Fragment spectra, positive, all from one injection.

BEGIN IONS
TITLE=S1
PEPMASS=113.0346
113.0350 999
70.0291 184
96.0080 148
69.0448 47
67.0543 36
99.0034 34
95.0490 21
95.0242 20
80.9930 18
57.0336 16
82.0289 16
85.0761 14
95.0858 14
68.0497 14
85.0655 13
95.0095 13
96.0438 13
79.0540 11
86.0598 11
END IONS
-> Fragments: 96.0080 C4H2NO2+, 70.0291 C3H4NO+, 69.0448 C3H5N2+. [M+H]+ of C4H4N2O2; probably Uracil, O=c1cc[nH]c(=O)[nH]1 or a near isomer. Class: Diazines. The spectrum may be mixed. Retention time: 448 s. Collision energy 32.
Chance of each structure for C4H4N2O2 [M+H]+: Uracil, O=c1cc[nH]c(=O)[nH]1 39% | other 61%

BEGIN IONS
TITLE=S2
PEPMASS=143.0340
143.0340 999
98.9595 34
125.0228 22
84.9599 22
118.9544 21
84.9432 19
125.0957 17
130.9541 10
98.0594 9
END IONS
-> Tentative composition C6H7O4+. The spectrum may be mixed. Retention time: 448 s. Collision energy 32.

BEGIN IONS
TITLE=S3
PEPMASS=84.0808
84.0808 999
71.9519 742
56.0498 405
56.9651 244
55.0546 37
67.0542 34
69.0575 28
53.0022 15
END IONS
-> Composition C5H10N+; not identified further. The spectrum may be mixed. Retention time: 448 s. Collision energy 32.

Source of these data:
Sample origin: Homo sapiens
Instrument: Thermo Q Exactive HF-X Orbitrap
Run type: standard
Material: NIST SRM 1950 blood plasma
This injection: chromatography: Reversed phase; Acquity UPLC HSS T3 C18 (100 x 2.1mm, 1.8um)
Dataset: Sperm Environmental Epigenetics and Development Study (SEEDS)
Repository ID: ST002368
